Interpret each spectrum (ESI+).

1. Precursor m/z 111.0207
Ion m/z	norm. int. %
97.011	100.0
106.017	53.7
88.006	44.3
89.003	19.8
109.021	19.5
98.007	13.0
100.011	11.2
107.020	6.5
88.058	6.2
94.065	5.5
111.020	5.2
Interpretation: Ion formula probably C2H8O3P+. A better scan would help confirm this. Much of the strong signal is not assigned to this ion. Observed at 13.8 min.

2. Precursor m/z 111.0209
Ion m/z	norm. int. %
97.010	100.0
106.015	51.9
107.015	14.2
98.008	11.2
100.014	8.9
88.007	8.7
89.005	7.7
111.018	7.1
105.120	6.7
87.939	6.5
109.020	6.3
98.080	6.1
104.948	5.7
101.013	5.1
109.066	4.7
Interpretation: Ion formula probably C2H8O3P+. A better scan would help confirm this. Much of the strong signal is not assigned to this ion. Observed at 13.8 min.

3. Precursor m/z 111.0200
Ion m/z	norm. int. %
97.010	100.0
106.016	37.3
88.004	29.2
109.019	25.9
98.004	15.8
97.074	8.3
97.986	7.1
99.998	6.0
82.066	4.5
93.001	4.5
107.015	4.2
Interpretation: Ion formula probably C2H8O3P+. A better scan would help confirm this. Much of the strong signal is not assigned to this ion. Observed at 13.8 min.

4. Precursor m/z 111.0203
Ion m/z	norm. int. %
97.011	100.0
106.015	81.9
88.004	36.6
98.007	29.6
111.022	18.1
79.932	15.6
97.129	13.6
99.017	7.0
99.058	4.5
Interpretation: Ion formula probably C2H8O3P+. A better scan would help confirm this. Observed at 13.8 min.

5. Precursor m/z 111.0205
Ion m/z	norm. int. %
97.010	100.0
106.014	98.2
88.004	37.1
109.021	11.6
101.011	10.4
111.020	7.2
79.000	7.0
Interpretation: Ion formula probably C2H8O3P+. A better scan would help confirm this. Much of the strong signal is not assigned to this ion. Observed at 13.9 min.

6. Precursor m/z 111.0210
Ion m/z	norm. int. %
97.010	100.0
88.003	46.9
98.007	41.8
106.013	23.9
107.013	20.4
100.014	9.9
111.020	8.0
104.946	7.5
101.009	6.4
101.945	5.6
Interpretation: Ion formula probably C2H8O3P+. A better scan would help confirm this. Much of the strong signal is not assigned to this ion. Observed at 13.9 min.

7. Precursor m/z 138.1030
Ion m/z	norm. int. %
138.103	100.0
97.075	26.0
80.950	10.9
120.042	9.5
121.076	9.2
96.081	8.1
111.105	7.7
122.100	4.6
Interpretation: The ion is C7H12N3+. A better scan would help confirm this. Observed at 13.9 min.
Annotated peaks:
96.081 = C6H10N+ (loss of CH2N2)
97.075 = C5H9N2+ (loss of C2H3N)
121.076 = C7H9N2+ (loss of NH3)
138.103 = C7H12N3+ (precursor)

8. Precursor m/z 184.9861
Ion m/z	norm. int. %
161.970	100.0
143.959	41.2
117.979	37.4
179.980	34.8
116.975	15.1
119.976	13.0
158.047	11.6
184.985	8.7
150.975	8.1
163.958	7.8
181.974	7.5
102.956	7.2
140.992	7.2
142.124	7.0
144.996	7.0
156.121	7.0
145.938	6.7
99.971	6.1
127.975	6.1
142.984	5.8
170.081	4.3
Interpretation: Likely inorganic or metal-containing ion. Observed at 14.0 min.

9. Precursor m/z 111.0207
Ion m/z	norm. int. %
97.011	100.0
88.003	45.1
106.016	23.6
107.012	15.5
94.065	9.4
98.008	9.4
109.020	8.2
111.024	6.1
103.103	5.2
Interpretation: Ion formula probably C2H8O3P+. A better scan would help confirm this. Much of the strong signal is not assigned to this ion. Observed at 14.0 min.

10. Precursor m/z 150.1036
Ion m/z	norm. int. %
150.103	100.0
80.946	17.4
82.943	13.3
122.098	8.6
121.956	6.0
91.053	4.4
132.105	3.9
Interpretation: The ion is C8H12N3+. A better scan would help confirm this. Observed at 14.0 min.

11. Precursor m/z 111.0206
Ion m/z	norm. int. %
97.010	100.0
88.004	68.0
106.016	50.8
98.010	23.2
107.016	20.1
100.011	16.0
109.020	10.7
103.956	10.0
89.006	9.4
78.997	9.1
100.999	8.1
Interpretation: Ion formula probably C2H8O3P+. A better scan would help confirm this. Much of the strong signal is not assigned to this ion. Observed at 14.0 min.

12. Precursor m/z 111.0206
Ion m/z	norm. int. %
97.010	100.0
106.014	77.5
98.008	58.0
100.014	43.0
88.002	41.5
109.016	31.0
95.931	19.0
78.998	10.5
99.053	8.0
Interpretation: Ion formula probably C2H8O3P+. A better scan would help confirm this. Observed at 14.0 min.

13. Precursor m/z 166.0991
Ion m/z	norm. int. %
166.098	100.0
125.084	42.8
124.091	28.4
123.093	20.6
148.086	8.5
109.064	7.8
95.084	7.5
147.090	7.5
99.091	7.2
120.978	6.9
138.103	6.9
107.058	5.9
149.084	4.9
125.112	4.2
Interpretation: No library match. No confident formula. Neutral losses: HNCO to 123.093. By mass alone: 123.093 C7H11N2+. Observed at 14.1 min.

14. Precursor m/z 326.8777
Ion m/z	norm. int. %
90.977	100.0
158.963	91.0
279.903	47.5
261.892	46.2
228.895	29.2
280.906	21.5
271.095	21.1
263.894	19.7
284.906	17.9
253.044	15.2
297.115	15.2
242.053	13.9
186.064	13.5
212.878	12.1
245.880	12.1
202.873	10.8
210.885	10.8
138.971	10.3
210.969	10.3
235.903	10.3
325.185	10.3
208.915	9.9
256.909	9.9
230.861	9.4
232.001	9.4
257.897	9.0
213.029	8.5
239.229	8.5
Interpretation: Likely inorganic or metal-containing ion. A better scan would help confirm this. Observed at 14.1 min.

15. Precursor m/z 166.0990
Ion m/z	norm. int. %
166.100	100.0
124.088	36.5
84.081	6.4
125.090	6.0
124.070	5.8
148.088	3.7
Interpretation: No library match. No confident formula. Neutral losses: C2H2O to 124.088. By mass alone: 84.081 C5H10N+. Commonly read as 84.081 (lysine or pipecolate immonium), though other structures fit. Observed at 14.1 min.

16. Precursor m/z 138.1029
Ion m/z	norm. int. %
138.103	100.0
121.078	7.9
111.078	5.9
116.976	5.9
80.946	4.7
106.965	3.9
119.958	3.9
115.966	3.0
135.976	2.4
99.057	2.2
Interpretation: Ion formula probably C7H12N3+. A better scan would help confirm this. Observed at 14.1 min.

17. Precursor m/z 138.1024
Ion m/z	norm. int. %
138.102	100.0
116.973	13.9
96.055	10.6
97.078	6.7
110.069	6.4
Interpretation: The ion is C7H12N3+. Observed at 14.1 min.

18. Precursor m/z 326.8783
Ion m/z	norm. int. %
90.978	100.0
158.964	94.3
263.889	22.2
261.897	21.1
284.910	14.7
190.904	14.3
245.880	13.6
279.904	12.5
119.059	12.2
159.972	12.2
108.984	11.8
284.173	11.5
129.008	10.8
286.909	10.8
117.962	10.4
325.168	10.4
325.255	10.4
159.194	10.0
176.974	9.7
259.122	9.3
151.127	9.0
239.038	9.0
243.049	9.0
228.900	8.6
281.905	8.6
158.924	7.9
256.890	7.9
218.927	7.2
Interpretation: Reads as salt cluster ion (C2H4O4Cl2F3Na3K+). A better scan would help confirm this. Observed at 14.2 min.

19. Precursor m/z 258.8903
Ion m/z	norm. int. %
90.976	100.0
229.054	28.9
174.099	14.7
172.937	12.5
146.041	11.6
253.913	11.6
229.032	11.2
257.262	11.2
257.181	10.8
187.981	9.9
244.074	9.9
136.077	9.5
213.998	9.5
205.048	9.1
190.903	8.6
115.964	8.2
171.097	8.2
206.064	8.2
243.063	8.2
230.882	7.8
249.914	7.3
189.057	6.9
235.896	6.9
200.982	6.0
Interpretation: Reads as salt cluster ion (CH5O4Cl2Na3K+). A better scan would help confirm this. Observed at 14.2 min.

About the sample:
Organism or sample type: Citrus sinensis
Mass spectrometer: maXis 4G
Preparation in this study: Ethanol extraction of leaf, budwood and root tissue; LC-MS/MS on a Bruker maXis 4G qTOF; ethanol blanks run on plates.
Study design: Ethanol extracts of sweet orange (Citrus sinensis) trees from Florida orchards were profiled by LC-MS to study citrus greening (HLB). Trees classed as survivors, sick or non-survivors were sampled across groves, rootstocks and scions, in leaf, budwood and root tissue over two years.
Extract: ethanol
Genotype: rootstock Swingle
Setting: orchard grove
Disease rating: 5
Material: Budwood
Strain: Hamlin scion
Health: Sick
Study: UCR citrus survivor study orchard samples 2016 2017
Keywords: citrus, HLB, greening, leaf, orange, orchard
